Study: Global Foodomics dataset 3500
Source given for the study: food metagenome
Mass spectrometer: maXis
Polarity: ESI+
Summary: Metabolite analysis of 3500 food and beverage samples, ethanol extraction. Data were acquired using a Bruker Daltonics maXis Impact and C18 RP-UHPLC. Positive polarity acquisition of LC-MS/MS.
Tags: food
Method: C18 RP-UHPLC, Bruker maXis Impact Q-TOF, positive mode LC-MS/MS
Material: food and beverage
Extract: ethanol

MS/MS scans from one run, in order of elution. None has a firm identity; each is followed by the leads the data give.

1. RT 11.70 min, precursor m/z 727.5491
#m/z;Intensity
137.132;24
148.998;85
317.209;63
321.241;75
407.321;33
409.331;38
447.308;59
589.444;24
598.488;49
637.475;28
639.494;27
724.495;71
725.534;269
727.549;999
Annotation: Ion formula probably C43H76NaO7+. This scan alone may not settle the call.

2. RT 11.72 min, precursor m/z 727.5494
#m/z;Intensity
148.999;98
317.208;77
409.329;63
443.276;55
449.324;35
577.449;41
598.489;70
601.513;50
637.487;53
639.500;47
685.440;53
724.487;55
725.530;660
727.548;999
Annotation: Ion formula probably C43H76NaO7+. This scan alone may not settle the call.

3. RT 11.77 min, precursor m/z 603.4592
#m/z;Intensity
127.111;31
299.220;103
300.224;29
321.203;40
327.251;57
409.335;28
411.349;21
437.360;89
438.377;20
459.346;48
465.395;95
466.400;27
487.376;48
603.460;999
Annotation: Ion formula probably C35H64NaO6+.

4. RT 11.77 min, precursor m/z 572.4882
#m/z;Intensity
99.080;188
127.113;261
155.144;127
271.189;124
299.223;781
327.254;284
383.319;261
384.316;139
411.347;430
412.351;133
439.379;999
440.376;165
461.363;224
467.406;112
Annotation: Ion formula probably C33H66NO6+. Likely class: Glycerolipids. This ion alone may not settle the call.

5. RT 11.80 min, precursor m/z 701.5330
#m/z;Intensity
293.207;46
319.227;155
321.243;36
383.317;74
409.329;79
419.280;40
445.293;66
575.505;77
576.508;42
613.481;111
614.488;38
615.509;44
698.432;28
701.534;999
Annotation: Ion formula probably C41H74NaO7+.

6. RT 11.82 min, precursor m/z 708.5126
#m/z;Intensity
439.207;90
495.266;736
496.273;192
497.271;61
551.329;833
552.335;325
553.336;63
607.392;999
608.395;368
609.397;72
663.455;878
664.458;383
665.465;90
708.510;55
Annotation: Tentative formulas, best first: C44H71NO4P+, score 0.09. Neutral losses: C2H7N to 663.455.

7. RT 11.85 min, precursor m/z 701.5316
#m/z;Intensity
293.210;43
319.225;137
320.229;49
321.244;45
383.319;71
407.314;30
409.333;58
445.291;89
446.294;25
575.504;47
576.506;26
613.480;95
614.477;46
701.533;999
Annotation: Ion formula probably C41H74NaO7+.

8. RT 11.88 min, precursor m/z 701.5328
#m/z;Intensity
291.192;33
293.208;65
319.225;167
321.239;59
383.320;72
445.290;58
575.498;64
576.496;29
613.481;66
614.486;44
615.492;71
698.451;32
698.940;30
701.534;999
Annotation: Ion formula probably C41H74NaO7+.

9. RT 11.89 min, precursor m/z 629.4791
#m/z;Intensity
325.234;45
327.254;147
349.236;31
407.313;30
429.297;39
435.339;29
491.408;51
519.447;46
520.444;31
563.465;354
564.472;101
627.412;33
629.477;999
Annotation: Ion formula probably C37H66NaO6+.

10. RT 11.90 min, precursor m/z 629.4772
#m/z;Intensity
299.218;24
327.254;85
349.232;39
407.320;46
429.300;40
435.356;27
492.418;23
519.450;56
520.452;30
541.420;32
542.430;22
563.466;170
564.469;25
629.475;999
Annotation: Ion formula probably C37H66NaO6+.

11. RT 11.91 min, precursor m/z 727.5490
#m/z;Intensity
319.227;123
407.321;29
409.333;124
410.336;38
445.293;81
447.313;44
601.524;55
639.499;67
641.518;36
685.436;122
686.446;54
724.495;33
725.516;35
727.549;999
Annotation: Ion formula probably C43H76NaO7+.

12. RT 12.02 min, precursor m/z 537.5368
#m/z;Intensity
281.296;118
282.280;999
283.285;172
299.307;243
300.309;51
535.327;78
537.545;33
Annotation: Tentatively N-[2-(hexadecanoylamino)ethyl]hexadecanamide, CCCCCCCCCCCCCCCC(=O)NCCNC(=O)CCCCCCCCCCCCCCC or a related isomer (C34H68N2O2, [M+H]+). Likely class: Fatty Acyls.
Possible structures for C34H68N2O2 [M+H]+ (probability): N-[2-(hexadecanoylamino)ethyl]hexadecanamide, CCCCCCCCCCCCCCCC(=O)NCCNC(=O)CCCCCCCCCCCCCCC: 0.68 | other: 0.32

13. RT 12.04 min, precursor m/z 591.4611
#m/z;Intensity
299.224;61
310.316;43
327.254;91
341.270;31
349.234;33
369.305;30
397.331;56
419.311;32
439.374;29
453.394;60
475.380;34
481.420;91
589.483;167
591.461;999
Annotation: Ion formula C34H64NaO6+; adduct and structure open.

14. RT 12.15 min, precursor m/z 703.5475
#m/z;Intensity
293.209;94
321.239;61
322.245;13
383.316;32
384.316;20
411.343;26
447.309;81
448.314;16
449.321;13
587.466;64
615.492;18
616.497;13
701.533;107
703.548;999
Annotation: No confident match or formula.

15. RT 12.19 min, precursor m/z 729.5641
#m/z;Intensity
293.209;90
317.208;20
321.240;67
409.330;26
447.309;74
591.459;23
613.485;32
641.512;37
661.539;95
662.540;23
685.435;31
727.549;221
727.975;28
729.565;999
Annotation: Ion formula probably C43H78NaO7+. This scan alone may not settle the call.
